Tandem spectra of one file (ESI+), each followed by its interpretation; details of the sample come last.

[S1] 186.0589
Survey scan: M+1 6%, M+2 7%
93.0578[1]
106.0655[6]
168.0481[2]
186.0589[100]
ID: Ion formula probably C8H12NO2S+. The call may need more than this one scan. RT = 186 s CE 30.

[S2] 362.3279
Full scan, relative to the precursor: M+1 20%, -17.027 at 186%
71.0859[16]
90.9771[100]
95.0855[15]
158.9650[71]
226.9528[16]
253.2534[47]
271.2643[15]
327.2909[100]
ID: Fragment formulas: 327.2909 C20H39O3+, 253.2534 C17H33O+, 71.0859 C5H11+. The ion is C20H44NO4+. RT = 186 s CE 30.

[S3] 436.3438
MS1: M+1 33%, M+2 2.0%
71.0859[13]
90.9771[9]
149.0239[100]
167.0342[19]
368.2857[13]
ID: C26H46NO4+; most likely C26H42O4 as [M+NH4]+. No structure assigned. Likely class: Benzene and substituted derivatives. RT = 185 s CE 30.
Candidates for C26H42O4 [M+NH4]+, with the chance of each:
  Dinonyl phthalate, CCCCCCCCCOC(=O)c1ccccc1C(=O)OCCCCCCCCC, p=11%
  Octyl decyl phthalate, CCCCCCCCCCOC(=O)c1ccccc1C(=O)OCCCCCCCC, p=5%
  1-O-heptyl 2-O-undecyl benzene-1,2-dicarboxylate, CCCCCCCCCCCOC(=O)c1ccccc1C(=O)OCCCCCCC, p=4%
  bis(2-ethylheptyl) benzene-1,2-dicarboxylate, CCCCCC(CC)COC(=O)c1ccccc1C(=O)OCC(CC)CCCCC, p=3%
  something else, p=77%

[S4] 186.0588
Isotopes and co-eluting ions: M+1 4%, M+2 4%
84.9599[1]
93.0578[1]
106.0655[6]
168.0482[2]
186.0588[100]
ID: Fragment formulas: 168.0482 C8H10NOS+, 106.0655 C7H8N+. Ion formula probably C8H12NO2S+. RT = 194 s CE 30.

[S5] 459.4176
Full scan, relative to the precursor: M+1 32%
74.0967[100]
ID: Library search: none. Formula candidates: C26H55N2O4+ (72% of fragment height). By mass alone: 74.0967 C4H12N+. RT = 183 s CE 30.

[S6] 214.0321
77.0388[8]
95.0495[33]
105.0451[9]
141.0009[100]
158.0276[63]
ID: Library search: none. No formula scored well. The spectrum may be mixed. RT = 187 s CE 30.

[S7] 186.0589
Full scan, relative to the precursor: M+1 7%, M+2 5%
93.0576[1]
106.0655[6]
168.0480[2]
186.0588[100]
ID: Ion formula probably C8H12NO2S+. The call may need more than this one scan. RT = 188 s CE 30.

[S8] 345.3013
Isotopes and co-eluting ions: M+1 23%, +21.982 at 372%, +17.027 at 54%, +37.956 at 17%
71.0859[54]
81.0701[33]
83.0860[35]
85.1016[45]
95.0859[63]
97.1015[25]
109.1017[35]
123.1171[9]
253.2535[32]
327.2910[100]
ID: Main product ions: 327.2910 C20H39O3+, 95.0859 C7H11+, 71.0859 C5H11+. Probably MG 17:0, C20H40O4, as [M+H]+. RT = 186 s CE 30.

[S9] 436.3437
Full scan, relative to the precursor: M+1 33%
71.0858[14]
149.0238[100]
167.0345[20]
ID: Peaks explained: 167.0345 C8H7O4+, 149.0238 C8H5O3+, 71.0858 C5H11+. C26H46NO4+; most likely C26H42O4 as [M+NH4]+. No structure assigned. Likely class: Benzene and substituted derivatives. RT = 194 s CE 30.
Candidates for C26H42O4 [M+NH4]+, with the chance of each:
  Dinonyl phthalate, CCCCCCCCCOC(=O)c1ccccc1C(=O)OCCCCCCCCC, p=11%
  Octyl decyl phthalate, CCCCCCCCCCOC(=O)c1ccccc1C(=O)OCCCCCCCC, p=5%
  1-O-heptyl 2-O-undecyl benzene-1,2-dicarboxylate, CCCCCCCCCCCOC(=O)c1ccccc1C(=O)OCCCCCCC, p=4%
  bis(2-ethylheptyl) benzene-1,2-dicarboxylate, CCCCCC(CC)COC(=O)c1ccccc1C(=O)OCC(CC)CCCCC, p=3%
  something else, p=77%

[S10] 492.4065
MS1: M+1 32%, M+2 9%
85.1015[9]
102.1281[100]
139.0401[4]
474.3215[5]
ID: Fragments: 102.1281 C6H16N+, 85.1015 C6H13+. Ion formula probably C30H54NO4+. RT = 195 s CE 30.

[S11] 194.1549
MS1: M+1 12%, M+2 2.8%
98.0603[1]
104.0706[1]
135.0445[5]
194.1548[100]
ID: The ion is C12H20NO+. Possibly formed in the source. RT = 181 s CE 30.

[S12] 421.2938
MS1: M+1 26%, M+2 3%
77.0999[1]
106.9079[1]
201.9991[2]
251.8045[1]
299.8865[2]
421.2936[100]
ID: The ion is C23H42NaO5+. This ion alone may not settle the call. RT = 195 s CE 30.

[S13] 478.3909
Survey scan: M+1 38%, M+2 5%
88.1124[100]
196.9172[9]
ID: Ion formula probably C29H52NO4+. Likely class: Steroids and steroid derivatives. RT = 190 s CE 30.

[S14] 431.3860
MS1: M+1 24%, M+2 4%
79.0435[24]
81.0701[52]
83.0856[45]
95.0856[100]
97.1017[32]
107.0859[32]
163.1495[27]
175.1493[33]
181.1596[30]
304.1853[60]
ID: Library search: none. No formula scored well. By mass alone: 107.0859 C8H11+, 97.1017 C7H13+, 95.0856 C7H11+, 83.0856 C6H11+, 81.0701 C6H9+. RT = 184 s CE 30.

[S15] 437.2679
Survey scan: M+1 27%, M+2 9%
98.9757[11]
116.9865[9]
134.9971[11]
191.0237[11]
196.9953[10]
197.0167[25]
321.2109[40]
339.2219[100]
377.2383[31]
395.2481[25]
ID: The ion is C23H42KO5+. This ion alone may not settle the call. Some main peaks are unassigned, so the spectrum may be mixed. RT = 192 s CE 30.

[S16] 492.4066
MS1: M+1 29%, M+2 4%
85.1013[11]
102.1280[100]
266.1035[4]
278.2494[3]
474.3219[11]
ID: Fragment formulas: 102.1280 C6H16N+, 85.1013 C6H13+. Ion formula probably C30H54NO4+. RT = 190 s CE 30.

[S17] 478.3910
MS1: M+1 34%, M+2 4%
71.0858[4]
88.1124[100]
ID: Main product ions: 88.1124 C5H14N+, 71.0858 C5H11+. Ion formula probably C29H52NO4+. RT = 195 s CE 30.

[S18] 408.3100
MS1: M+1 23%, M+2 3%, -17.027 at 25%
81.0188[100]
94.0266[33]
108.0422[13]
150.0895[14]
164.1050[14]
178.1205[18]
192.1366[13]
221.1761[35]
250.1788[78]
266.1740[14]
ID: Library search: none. Formula candidates: C22H43NNaO4+ (93% of fragment height). RT = 184 s CE 30.

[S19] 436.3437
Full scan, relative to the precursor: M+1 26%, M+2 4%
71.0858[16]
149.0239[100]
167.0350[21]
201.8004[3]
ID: Assigned ions: 167.0350 C8H7O4+, 149.0239 C8H5O3+, 71.0858 C5H11+. C26H46NO4+; most likely C26H42O4 as [M+NH4]+. No structure assigned. Likely class: Benzene and substituted derivatives. RT = 188 s CE 30.
Candidates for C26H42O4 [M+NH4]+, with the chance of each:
  Dinonyl phthalate, CCCCCCCCCOC(=O)c1ccccc1C(=O)OCCCCCCCCC, p=11%
  Octyl decyl phthalate, CCCCCCCCCCOC(=O)c1ccccc1C(=O)OCCCCCCCC, p=5%
  1-O-heptyl 2-O-undecyl benzene-1,2-dicarboxylate, CCCCCCCCCCCOC(=O)c1ccccc1C(=O)OCCCCCCC, p=4%
  bis(2-ethylheptyl) benzene-1,2-dicarboxylate, CCCCCC(CC)COC(=O)c1ccccc1C(=O)OCC(CC)CCCCC, p=3%
  something else, p=77%

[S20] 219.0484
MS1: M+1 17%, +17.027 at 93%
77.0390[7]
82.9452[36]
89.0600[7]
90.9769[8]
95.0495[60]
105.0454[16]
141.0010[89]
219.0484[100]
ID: Main product ions: 141.0010 C6H5O2S+, 95.0495 C6H7O+, 77.0390 C6H5+. [M+H]+ of C12H10O2S, probably Diphenylsulfone, O=S(=O)(c1ccccc1)c1ccccc1. Likely class: Benzene and substituted derivatives. RT = 189 s CE 30.
Candidates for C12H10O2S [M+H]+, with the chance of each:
  Diphenylsulfone, O=S(=O)(c1ccccc1)c1ccccc1, p=87%
  something else, p=13%

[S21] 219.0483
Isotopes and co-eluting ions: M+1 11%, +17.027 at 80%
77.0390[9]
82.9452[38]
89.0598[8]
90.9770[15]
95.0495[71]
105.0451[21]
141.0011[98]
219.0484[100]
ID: Fragments: 141.0011 C6H5O2S+, 95.0495 C6H7O+, 77.0390 C6H5+. [M+H]+ of C12H10O2S, probably Diphenylsulfone, O=S(=O)(c1ccccc1)c1ccccc1. RT = 187 s CE 30.
Candidates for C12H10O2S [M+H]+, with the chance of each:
  Diphenylsulfone, O=S(=O)(c1ccccc1)c1ccccc1, p=87%
  something else, p=13%

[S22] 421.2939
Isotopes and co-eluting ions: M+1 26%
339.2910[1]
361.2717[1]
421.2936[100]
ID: Ion formula probably C23H42NaO5+. RT = 190 s CE 30.

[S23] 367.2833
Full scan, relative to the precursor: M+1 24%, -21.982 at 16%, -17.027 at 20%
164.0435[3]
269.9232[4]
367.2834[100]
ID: The ion is C20H40NaO4+. This ion alone may not settle the call. RT = 188 s CE 30.

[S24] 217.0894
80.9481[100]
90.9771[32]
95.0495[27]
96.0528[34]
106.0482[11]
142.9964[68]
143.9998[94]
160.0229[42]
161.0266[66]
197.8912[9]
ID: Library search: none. No formula scored well. Precursor loses C4H8 to 161.0266. By mass alone: 95.0495 C6H7O+. RT = 187 s CE 30.

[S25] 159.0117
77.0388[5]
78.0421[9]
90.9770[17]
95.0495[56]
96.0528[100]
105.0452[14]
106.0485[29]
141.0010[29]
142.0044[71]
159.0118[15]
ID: Peaks explained: 141.0010 C6H5O2S+, 95.0495 C6H7O+, 77.0388 C6H5+. The ion is C6H7O3S+. Some main peaks are unassigned, so the spectrum may be mixed. The spectrum may be mixed. RT = 189 s CE 30.

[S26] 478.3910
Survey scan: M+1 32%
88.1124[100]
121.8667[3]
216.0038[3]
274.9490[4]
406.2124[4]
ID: Ion formula probably C29H52NO4+. RT = 187 s CE 30.

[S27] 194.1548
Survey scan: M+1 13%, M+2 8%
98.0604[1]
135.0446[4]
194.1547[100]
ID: The ion is C12H20NO+. Possibly formed in the source. RT = 185 s CE 30.

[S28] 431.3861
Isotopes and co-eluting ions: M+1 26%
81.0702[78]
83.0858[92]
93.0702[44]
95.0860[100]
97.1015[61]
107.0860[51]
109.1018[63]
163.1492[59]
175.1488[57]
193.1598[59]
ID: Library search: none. Formula candidates: C24H51N2O4+ (83% of fragment height). If C24H51N2O4+: fragment formulas: 95.0860 C7H11+, 83.0858 C6H11+, 81.0702 C6H9+. RT = 182 s CE 30.

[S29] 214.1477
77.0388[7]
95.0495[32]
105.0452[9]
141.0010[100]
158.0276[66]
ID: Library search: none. No formula scored well. The spectrum may be mixed. RT = 187 s CE 30.

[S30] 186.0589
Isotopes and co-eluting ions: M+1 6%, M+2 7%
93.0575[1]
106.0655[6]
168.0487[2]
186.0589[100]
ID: Ion formula probably C8H12NO2S+. The call may need more than this one scan. RT = 183 s CE 30.

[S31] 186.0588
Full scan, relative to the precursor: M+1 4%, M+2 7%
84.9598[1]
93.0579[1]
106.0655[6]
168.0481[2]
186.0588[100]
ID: Ion formula probably C8H12NO2S+. The call may need more than this one scan. RT = 191 s CE 30.

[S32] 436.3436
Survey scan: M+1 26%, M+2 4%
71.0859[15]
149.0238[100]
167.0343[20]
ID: Peaks explained: 167.0343 C8H7O4+, 149.0238 C8H5O3+, 71.0859 C5H11+. C26H46NO4+; most likely C26H42O4 as [M+NH4]+. No structure assigned. Likely class: Benzene and substituted derivatives. RT = 190 s CE 30.
Candidates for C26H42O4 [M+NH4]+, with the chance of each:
  Dinonyl phthalate, CCCCCCCCCOC(=O)c1ccccc1C(=O)OCCCCCCCCC, p=11%
  Octyl decyl phthalate, CCCCCCCCCCOC(=O)c1ccccc1C(=O)OCCCCCCCC, p=5%
  1-O-heptyl 2-O-undecyl benzene-1,2-dicarboxylate, CCCCCCCCCCCOC(=O)c1ccccc1C(=O)OCCCCCCC, p=4%
  bis(2-ethylheptyl) benzene-1,2-dicarboxylate, CCCCCC(CC)COC(=O)c1ccccc1C(=O)OCC(CC)CCCCC, p=3%
  something else, p=77%

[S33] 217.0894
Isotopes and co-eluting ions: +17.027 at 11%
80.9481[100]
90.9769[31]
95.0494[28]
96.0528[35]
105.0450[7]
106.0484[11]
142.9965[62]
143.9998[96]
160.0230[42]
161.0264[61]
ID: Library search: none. No formula scored well. Precursor loses C4H8 to 161.0264. By mass alone: 95.0494 C6H7O+. RT = 189 s CE 30.

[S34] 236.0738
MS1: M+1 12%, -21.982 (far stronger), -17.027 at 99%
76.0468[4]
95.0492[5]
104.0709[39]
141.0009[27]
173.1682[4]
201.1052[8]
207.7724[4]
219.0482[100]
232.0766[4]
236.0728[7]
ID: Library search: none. No formula scored well. Precursor loses NH3 to 219.0482. By mass alone: 104.0709 C4H10NO2+. RT = 189 s CE 30.

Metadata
Organism or sample type: Homo sapiens
Acquired on: Thermo Q Exactive Plus Orbitrap
Time: time point 8
Method: CSH, positive mode
Material: jejunum lumen supernatant
Sample metadata: factor: Time point 8
Dataset: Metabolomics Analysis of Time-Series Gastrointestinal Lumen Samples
